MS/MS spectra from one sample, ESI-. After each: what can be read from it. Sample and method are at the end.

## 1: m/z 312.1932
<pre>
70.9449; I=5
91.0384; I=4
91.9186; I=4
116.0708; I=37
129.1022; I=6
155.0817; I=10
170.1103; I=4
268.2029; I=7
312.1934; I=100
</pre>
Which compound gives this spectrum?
Best ion formula, uncertain: C15H26N3O4-. Likely class: Carboxylic acids and derivatives. Retention time: 0.8 min. Collision energy 57.
Fragment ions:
312.1934 C15H26N3O4- (precursor)
268.2029 C14H26N3O2- (loss of CO2)
155.0817 C7H11N2O2-
129.1022 C6H13N2O-
116.0708 C5H10NO2-
91.0384 C3H7O3-
Structure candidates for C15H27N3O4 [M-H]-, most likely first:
CC(C)C(NC(=O)CCCCCC1NC(=O)NC1C)C(=O)O (in silico) (8%)
Pro-Val-Val, CC(C)C(NC(=O)C(NC(=O)C1CCCN1)C(C)C)C(=O)O (6%)
Val-Pro-Val, CC(C)C(N)C(=O)N1CCCC1C(=O)NC(C(=O)O)C(C)C (5%)
something else (81%)

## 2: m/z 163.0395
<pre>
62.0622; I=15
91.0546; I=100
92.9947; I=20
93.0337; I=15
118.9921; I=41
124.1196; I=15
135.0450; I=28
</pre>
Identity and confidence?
Likely formula C9H8O3 ([M-H]-, ion C9H7O3-). Retention time: 0.8 min. Collision energy 57.
Fragment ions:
135.0450 C8H7O2- (loss of CO)
93.0337 C6H5O- (loss of C3H2O2)
91.0546 C7H7- (loss of C2O3)
Structure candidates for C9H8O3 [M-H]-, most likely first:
Phenylpyruvic acid, O=C(O)C(=O)Cc1ccccc1 (13%)
3-ethenyl-4-[(Z)-prop-1-enyl]furan-2,5-dione, C=CC1=C(C=CC)C(=O)OC1=O (3%)
something else (84%)

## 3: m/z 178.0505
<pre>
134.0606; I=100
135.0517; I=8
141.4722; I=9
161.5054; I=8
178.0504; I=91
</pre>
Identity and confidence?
Likely formula C9H9NO3 ([M-H]-, ion C9H8NO3-). A better scan would help confirm this. Retention time: 0.8 min. Collision energy 57.
Fragment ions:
178.0504 C9H8NO3- (precursor)
134.0606 C8H8NO- (loss of CO2)
Structure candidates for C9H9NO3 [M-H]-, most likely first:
4-Acetamidobenzoic acid, CC(=O)Nc1ccc(C(=O)O)cc1 (32%)
Hippuric acid, O=C(O)CNC(=O)c1ccccc1 (5%)
something else (63%)

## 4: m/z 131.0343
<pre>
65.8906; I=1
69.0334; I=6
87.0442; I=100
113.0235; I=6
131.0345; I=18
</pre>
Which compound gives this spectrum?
[M-H]- of C5H8O4; best candidate, uncertain: Glutaric acid, O=C(O)CCCC(=O)O. Retention time: 0.8 min. Collision energy 57.
Fragment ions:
131.0345 C5H7O4- (precursor)
113.0235 C5H5O3- (loss of H2O)
87.0442 C4H7O2- (loss of CO2)
69.0334 C4H5O- (loss of CH2O3)
Structure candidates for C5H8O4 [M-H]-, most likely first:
Glutaric acid, O=C(O)CCCC(=O)O (65%)
Methylsuccinic acid, CC(CC(=O)O)C(=O)O (4%)
2-hydroxy-2-methyl-3-oxobutanoic acid, CC(=O)C(C)(O)C(=O)O (3%)
something else (28%)

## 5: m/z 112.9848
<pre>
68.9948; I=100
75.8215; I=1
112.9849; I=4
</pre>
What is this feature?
[M-H]- of C2HF3O2, probably Trifluoroacetic acid, O=C(O)C(F)(F)F. A better scan would help confirm this. Retention time: 0.8 min. Collision energy 57.
Fragment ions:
112.9849 C2F3O2- (precursor)
68.9948 CF3- (loss of CO2)
Structure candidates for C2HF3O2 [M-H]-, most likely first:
Trifluoroacetic acid, O=C(O)C(F)(F)F (78%)
something else (22%)

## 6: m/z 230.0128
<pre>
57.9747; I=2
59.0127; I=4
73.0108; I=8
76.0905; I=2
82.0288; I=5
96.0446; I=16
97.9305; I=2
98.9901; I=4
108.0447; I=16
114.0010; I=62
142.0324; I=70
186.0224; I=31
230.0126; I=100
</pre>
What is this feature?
[M-H]- of C8H9NO5S; best candidate, uncertain: O=C(O)C1CSC2(C(=O)O)CCC(=O)N12. Likely class: Carboxylic acids and derivatives. Retention time: 0.8 min. Collision energy 57.
Fragment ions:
230.0126 C8H8NO5S- (precursor)
186.0224 C7H8NO3S- (loss of CO2)
142.0324 C6H8NOS- (loss of C2O4)
114.0010 C4H4NOS-
108.0447 C6H6NO-
98.9901 C4H3OS-
96.0446 C5H6NO-
82.0288 C4H4NO-
73.0108 C3H5S-
59.0127 C2H3O2-
Structure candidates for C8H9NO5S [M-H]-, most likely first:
O=C(O)C1CSC2(C(=O)O)CCC(=O)N12 (54%)
something else (46%)

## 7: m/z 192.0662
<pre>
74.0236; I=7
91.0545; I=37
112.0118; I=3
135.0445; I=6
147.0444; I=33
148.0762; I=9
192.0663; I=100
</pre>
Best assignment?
[M-H]- of C10H11NO3, probably N-Formyl-phenylalanine, O=CNC(Cc1ccccc1)C(=O)O. Likely class: Carboxylic acids and derivatives. Retention time: 0.8 min. Collision energy 57.
Fragment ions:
192.0663 C10H10NO3- (precursor)
148.0762 C9H10NO- (loss of CO2)
147.0444 C9H7O2- (loss of CH3NO)
135.0445 C8H7O2- (loss of C2H3NO)
91.0545 C7H7- from *Cc1ccccc1
74.0236 C2H4NO2- glycinate
Structure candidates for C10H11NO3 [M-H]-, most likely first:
N-Formyl-phenylalanine, O=CNC(Cc1ccccc1)C(=O)O (79%)
something else (21%)

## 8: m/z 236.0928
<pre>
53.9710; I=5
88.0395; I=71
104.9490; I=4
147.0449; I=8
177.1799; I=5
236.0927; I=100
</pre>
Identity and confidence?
Likely formula C12H15NO4 ([M-H]-, ion C12H14NO4-). Likely class: Carboxylic acids and derivatives. Retention time: 0.8 min. Collision energy 57.
Fragment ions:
236.0927 C12H14NO4- (precursor)
147.0449 C9H7O2- (loss of C3H7NO2)
88.0395 C3H6NO2-
Structure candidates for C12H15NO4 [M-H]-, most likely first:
N-lactoyl-phenylalanine, CC(O)C(=O)NC(Cc1ccccc1)C(=O)O (45%)
2-[(2-methoxyacetyl)amino]-3-phenylpropanoic acid, COCC(=O)NC(Cc1ccccc1)C(=O)O (8%)
1-carboxyethylphenylalanine, CC(NC(Cc1ccccc1)C(=O)O)C(=O)O (4%)
something else (43%)

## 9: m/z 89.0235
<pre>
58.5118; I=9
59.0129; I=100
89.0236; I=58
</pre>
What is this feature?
Best ion formula, uncertain: C3H5O3-. Possibly formed in the source. Retention time: 0.8 min. Collision energy 57.
Fragment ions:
89.0236 C3H5O3- (precursor)
59.0129 C2H3O2- (loss of CH2O)

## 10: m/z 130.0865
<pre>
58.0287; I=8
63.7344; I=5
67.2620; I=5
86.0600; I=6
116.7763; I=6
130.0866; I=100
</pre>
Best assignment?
The ion is C6H12NO2-. A better scan would help confirm this. Retention time: 0.8 min. Collision energy 57.

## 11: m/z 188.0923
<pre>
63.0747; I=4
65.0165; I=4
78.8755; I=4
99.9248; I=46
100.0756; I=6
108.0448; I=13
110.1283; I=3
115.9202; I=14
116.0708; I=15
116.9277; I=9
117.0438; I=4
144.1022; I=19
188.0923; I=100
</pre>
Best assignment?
Likely formula C8H15NO4 ([M-H]-, ion C8H14NO4-). Retention time: 0.8 min. Collision energy 57.

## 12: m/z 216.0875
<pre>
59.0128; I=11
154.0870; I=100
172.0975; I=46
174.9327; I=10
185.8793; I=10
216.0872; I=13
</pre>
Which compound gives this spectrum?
Likely formula C9H15NO5 ([M-H]-, ion C9H14NO5-). Retention time: 0.8 min. Collision energy 57.
Fragment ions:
216.0872 C9H14NO5- (precursor)
172.0975 C8H14NO3- (loss of CO2)
154.0870 C8H12NO2- (loss of CH2O3)
59.0128 C2H3O2-
Structure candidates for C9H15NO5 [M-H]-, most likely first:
2-(7-hydroxyazepan-2-yl)propanedioic acid, O=C(O)C(C(=O)O)C1CCCCC(O)N1 (13%)
CJ-15, CC(C)(CO)C(O)C(=O)NC=CC(=O)O (8%)
6-amino-3,3-dimethyl-2-oxoheptanedioic acid, CC(C)(CCC(N)C(=O)O)C(=O)C(=O)O (5%)
5-hydroxyiminononanedioic acid, O=C(O)CCCC(CCCC(=O)O)=NO (3%)
something else (71%)

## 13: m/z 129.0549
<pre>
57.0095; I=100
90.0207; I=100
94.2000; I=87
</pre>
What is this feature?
Best ion formula, uncertain: C6H9O3-. A better scan would help confirm this. Some main peaks are unassigned, so the spectrum may be mixed. Retention time: 0.8 min. Collision energy 57.

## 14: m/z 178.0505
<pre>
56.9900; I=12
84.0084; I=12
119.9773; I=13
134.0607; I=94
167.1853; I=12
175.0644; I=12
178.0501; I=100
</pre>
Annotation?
Likely formula C9H9NO3 ([M-H]-, ion C9H8NO3-). Retention time: 0.8 min. Collision energy 57.
Fragment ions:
178.0501 C9H8NO3- (precursor)
134.0607 C8H8NO- (loss of CO2)
84.0084 C3H2NO2- (loss of C6H6O)
Structure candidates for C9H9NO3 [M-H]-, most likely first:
4-Acetamidobenzoic acid, CC(=O)Nc1ccc(C(=O)O)cc1 (30%)
Hippuric acid, O=C(O)CNC(=O)c1ccccc1 (5%)
something else (65%)

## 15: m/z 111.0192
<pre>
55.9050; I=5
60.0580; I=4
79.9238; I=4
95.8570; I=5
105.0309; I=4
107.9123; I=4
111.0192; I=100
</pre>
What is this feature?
Reads as inorganic or metal-containing ion. Retention time: 0.9 min. Collision energy 57.

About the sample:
Acquired on: Thermo Q Exactive HF hybrid Orbitrap
Run details: material: bacterial growth medium; run type: medium control; dose: 20 µM; medium: Brain Heart Infusion; chromatography: HILIC; ACQUITY UPLC BEH Amide (150 x 2.1mm,1.7um); sample source: bacterial growth media
Study: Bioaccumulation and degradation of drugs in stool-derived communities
